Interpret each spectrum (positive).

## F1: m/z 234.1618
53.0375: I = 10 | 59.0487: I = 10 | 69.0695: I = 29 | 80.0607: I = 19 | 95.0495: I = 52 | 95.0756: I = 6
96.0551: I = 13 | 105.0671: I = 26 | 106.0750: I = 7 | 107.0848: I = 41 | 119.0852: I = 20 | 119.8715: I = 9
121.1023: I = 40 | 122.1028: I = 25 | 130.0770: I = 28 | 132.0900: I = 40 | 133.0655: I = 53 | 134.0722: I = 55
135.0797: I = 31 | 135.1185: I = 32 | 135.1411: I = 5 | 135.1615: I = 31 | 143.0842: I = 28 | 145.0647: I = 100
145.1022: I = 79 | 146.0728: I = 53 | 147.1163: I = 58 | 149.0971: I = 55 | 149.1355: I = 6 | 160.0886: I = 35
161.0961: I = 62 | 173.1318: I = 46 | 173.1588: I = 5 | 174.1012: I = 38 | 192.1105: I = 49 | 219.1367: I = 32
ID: By mass alone: 173.1318 C13H17+, 95.0495 C6H7O+, 69.0695 C5H9+, 59.0487 C3H7O+. It comes off at 5.0 min.

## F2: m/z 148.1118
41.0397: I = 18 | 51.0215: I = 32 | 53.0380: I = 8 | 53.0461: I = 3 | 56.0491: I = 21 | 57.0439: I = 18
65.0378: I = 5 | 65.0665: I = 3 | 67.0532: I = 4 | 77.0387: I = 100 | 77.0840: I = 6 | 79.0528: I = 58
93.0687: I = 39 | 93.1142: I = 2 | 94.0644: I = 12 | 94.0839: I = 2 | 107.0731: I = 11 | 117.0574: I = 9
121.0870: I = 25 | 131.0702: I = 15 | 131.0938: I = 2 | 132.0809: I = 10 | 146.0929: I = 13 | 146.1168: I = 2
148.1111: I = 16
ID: C10H14N+; most likely C10H13N as [M+H]+. No structure assigned. It comes off at 0.5 min.
Fragment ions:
53.0380 C4H5+ (loss of C6H9N)
56.0491 C3H6N+ (loss of C7H8)
65.0378 C5H5+ (loss of C5H9N)
67.0532 C5H7+ (loss of C5H7N)
77.0387 C6H5+ (loss of C4H9N)
93.0687 C7H9+ (loss of C3H5N)
94.0644 C6H8N+ (loss of C4H6)
107.0731 C7H9N+•
132.0809 C9H10N+ (loss of CH4)
148.1111 C10H14N+ precursor

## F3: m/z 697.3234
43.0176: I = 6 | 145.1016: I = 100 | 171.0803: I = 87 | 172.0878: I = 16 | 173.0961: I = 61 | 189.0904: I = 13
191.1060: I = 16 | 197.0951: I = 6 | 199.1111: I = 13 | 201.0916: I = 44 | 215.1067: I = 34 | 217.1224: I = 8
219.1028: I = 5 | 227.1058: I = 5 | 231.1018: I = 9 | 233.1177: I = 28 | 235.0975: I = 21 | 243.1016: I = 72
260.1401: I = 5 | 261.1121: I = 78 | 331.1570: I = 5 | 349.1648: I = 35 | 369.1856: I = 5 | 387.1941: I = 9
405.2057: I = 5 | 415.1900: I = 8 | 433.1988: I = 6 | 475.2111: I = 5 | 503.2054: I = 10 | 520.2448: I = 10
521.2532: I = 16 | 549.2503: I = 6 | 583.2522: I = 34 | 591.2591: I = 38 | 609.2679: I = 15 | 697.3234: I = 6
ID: By mass alone: 145.1016 C11H13+, 43.0176 C2H3O+. It comes off at 2.6 min.

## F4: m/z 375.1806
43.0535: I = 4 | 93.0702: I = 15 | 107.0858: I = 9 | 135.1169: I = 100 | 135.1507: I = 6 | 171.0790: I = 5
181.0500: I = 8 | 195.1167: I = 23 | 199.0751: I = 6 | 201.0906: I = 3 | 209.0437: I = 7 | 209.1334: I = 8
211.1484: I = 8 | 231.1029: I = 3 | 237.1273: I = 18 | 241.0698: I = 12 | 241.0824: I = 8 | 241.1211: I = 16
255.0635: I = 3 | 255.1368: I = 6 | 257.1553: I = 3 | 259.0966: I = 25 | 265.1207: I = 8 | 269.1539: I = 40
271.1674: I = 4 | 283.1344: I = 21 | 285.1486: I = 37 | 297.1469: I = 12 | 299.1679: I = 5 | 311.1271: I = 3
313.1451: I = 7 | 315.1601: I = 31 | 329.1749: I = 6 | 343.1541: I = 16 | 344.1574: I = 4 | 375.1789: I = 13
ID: C21H27O6+; most likely C21H26O6 as [M+H]+. No structure assigned. It comes off at 1.8 min.
Fragment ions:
93.0702 C7H9+
107.0858 C8H11+
135.1169 C10H15+
171.0790 C12H11O+
181.0500 C9H9O4+
195.1167 C15H15+
199.0751 C13H11O2+
209.0437 C10H9O5+
211.1484 C16H19+
237.1273 C17H17O+
241.0698 C11H13O6+
241.1211 C16H17O2+
255.1368 C17H19O2+
259.0966 C15H15O4+
265.1207 C18H17O2+
269.1539 C18H21O2+
285.1486 C18H21O3+ (loss of C3H6O3)
297.1469 C19H21O3+ (loss of C2H6O3)
329.1749 C20H25O4+ (loss of CH2O2)
343.1541 C20H23O5+ (loss of CH4O)
375.1789 C21H27O6+ precursor

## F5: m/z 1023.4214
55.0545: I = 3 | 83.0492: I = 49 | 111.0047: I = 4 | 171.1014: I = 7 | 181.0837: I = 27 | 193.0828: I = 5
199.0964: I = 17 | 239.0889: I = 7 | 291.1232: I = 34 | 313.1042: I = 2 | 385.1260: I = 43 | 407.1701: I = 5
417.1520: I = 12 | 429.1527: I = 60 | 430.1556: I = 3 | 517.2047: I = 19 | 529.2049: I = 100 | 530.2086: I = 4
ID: By mass alone: 171.1014 C9H15O3+, 83.0492 C5H7O+. It comes off at 3.1 min.

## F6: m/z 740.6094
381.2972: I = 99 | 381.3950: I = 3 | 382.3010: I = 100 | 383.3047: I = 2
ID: Best ion formula, uncertain: C42H84NaO8+. The selected precursor is its M+1 isotope peak. It comes off at 5.4 min.

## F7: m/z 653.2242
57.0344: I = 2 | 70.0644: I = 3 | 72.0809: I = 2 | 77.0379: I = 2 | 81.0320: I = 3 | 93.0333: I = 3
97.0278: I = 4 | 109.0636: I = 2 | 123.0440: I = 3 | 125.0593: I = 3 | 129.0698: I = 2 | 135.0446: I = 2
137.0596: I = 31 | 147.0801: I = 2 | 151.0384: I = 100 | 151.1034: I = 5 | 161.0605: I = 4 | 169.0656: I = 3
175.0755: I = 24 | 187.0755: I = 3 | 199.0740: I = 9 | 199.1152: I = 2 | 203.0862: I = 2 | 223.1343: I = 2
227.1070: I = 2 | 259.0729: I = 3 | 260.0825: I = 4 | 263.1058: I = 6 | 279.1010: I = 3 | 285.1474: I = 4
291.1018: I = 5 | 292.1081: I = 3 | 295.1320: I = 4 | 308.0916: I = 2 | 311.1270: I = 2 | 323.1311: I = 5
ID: Best ion formula, uncertain: C34H37O13+. It comes off at 1.6 min.
Fragment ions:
97.0278 C5H5O2+
137.0596 C8H9O2+
151.0384 C8H7O3+
175.0755 C11H11O2+
199.0740 C13H11O2+
263.1058 C18H15O2+
291.1018 C19H15O3+
295.1320 C19H19O3+
323.1311 C13H23O9+

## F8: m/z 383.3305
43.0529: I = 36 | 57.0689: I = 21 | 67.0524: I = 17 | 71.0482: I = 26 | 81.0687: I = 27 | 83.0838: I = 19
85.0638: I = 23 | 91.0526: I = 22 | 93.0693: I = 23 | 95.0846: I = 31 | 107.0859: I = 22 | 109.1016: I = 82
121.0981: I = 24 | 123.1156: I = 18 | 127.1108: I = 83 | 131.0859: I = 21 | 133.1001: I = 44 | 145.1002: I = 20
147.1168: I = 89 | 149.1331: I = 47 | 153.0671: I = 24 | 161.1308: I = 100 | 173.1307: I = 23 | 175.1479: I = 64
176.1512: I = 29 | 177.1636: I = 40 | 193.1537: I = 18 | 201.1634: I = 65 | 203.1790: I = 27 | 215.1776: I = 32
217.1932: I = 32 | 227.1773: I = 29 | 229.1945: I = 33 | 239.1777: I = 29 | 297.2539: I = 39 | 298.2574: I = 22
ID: The ion is C27H43O+. Likely class: Steroids and steroid derivatives. It comes off at 5.0 min.
Fragment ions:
57.0689 C4H9+
71.0482 C4H7O+
81.0687 C6H9+
85.0638 C5H9O+
93.0693 C7H9+
95.0846 C7H11+
107.0859 C8H11+
109.1016 C8H13+
123.1156 C9H15+
127.1108 C8H15O+
131.0859 C10H11+
133.1001 C10H13+
145.1002 C11H13+
147.1168 C11H15+
149.1331 C11H17+
175.1479 C13H19+
177.1636 C13H21+
201.1634 C15H21+
203.1790 C15H23+
229.1945 C17H25+
239.1777 C18H23+

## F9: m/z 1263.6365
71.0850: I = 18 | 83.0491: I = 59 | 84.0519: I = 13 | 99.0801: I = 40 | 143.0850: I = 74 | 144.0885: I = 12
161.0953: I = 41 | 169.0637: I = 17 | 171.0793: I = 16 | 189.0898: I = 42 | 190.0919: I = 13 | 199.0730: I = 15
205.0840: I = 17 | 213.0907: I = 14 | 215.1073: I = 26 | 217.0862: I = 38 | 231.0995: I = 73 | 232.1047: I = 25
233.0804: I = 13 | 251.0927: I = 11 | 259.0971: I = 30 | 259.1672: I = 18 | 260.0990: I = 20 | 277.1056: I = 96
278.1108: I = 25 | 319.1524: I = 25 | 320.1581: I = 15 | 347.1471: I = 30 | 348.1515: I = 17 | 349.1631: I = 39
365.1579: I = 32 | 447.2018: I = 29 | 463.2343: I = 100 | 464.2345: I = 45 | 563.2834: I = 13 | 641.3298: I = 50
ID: By mass alone: 143.0850 C11H11+, 83.0491 C5H7O+, 71.0850 C5H11+. It comes off at 3.6 min.

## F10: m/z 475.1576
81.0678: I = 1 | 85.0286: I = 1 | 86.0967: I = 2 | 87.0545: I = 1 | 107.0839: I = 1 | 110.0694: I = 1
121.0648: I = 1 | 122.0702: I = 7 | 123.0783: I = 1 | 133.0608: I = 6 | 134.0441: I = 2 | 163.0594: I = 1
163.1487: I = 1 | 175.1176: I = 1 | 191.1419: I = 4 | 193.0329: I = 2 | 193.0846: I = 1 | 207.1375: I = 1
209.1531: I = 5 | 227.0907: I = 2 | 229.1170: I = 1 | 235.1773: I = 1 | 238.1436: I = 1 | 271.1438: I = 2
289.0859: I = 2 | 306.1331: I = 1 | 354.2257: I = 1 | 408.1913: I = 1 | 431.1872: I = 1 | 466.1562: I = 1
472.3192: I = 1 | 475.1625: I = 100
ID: By mass alone: 122.0702 C6H8N3+, 121.0648 C8H9O+, 87.0545 C3H7N2O+, 86.0967 C5H12N+, 85.0286 C4H5O2+. Commonly read as 86.0967 (leucine or isoleucine immonium), though other structures fit. It comes off at 1.3 min.

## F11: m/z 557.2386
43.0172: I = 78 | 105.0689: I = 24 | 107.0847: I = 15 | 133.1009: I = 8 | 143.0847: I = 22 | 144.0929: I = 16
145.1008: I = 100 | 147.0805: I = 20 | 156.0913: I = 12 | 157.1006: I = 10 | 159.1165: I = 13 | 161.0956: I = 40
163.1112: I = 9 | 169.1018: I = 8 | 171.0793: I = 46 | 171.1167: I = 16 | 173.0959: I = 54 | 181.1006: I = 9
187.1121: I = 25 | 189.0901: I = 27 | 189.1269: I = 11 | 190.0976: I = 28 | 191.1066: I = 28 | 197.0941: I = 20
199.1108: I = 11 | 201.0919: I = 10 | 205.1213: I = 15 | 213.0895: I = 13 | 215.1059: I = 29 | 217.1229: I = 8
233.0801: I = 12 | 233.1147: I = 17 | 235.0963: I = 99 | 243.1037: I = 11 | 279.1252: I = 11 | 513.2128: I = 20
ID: Best ion formula, uncertain: C30H37O10+. It comes off at 2.0 min.
Fragment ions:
43.0172 C2H3O+
105.0689 C8H9+
107.0847 C8H11+
133.1009 C10H13+
143.0847 C11H11+
144.0929 C11H12+•
145.1008 C11H13+
147.0805 C10H11O+
157.1006 C12H13+
159.1165 C12H15+
161.0956 C11H13O+
163.1112 C11H15O+
171.0793 C12H11O+
171.1167 C13H15+
173.0959 C12H13O+
181.1006 C14H13+
187.1121 C13H15O+
189.0901 C12H13O2+
189.1269 C13H17O+
190.0976 C12H14O2+•
191.1066 C12H15O2+
199.1108 C14H15O+
205.1213 C13H17O2+
213.0895 C14H13O2+
215.1059 C14H15O2+
217.1229 C14H17O2+
233.0801 C13H13O4+
235.0963 C13H15O4+
513.2128 C28H33O9+ (loss of C2H4O)

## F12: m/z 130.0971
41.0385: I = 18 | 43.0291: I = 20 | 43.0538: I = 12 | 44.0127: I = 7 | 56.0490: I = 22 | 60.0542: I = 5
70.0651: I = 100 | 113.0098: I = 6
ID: Best ion formula, uncertain: C5H12N3O+. May be an in-source fragment. It comes off at 0.6 min.
Fragment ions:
41.0385 C3H5+ (loss of C2H7N3O)
43.0538 C3H7+ (loss of C2H5N3O)
44.0127 CH2NO+ (loss of C4H10N2)
56.0490 C3H6N+ (loss of C2H6N2O)
70.0651 C4H8N+ (loss of CH4N2O)

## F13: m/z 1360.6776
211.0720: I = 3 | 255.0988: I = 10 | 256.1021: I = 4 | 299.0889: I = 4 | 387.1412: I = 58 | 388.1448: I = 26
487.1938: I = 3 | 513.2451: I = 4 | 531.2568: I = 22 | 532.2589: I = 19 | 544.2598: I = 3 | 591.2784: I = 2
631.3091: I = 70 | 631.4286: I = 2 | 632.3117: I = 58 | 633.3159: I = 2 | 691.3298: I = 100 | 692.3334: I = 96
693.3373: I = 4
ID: Best ion formula, uncertain: C68H104NaO26+. The selected precursor is its M+1 isotope peak. It comes off at 4.0 min.

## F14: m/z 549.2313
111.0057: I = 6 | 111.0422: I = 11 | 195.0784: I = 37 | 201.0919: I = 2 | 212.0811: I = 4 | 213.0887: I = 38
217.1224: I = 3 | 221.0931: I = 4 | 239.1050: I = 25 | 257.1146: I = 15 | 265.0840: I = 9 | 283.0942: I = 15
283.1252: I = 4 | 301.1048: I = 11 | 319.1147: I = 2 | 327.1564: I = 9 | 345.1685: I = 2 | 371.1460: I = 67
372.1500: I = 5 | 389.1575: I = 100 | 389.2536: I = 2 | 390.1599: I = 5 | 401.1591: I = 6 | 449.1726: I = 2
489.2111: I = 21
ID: C26H38NaO11+; most likely C26H38O11 as [M+Na]+. No structure assigned. It comes off at 2.1 min.
Fragment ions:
111.0057 C3H4NaO3+
111.0422 C4H8NaO2+
195.0784 C12H12NaO+
213.0887 C12H14NaO2+
221.0931 C14H14NaO+
239.1050 C16H15O2+
257.1146 C14H18NaO3+
371.1460 C19H24NaO6+
489.2111 C26H33O9+ (loss of H5NaO2)

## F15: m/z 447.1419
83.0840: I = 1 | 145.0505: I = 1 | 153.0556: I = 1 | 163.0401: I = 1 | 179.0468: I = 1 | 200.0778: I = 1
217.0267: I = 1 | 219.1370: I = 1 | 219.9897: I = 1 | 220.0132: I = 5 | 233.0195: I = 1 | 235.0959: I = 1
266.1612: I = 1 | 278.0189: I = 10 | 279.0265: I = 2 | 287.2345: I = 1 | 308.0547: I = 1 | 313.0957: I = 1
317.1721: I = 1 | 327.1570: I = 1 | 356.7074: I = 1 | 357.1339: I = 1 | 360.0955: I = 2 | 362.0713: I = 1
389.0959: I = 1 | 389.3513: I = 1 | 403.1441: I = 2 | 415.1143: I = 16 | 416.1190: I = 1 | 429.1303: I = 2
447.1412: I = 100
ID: Best ion formula, uncertain: C21H28KO8+. Another ion of the same compound would help confirm this. It comes off at 1.9 min.
Fragment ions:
179.0468 C8H12KO2+
219.1370 C14H19O2+
220.0132 C9H9KO4+•
233.0195 C10H10KO4+
278.0189 C11H11KO6+•
279.0265 C11H12KO6+
360.0955 C17H21KO6+•
415.1143 C20H24KO7+ (loss of CH4O)
429.1303 C21H26KO7+ (loss of H2O)
447.1412 C21H28KO8+ precursor

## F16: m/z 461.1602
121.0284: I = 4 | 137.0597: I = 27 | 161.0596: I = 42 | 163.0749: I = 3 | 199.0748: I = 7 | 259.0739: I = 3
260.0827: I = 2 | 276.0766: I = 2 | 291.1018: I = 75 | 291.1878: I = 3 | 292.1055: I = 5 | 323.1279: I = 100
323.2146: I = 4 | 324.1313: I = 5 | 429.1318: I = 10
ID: C27H25O7+; most likely C27H24O7 as [M+H]+. No structure assigned. It comes off at 2.2 min.
Fragment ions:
137.0597 C8H9O2+
161.0596 C10H9O2+
199.0748 C13H11O2+
291.1018 C19H15O3+
323.1279 C20H19O4+
429.1318 C26H21O6+ (loss of CH4O)

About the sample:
Species: Thapsia garganica
Preparation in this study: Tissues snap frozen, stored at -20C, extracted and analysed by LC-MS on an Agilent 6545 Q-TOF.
Study: Thapsia Chemical Defense
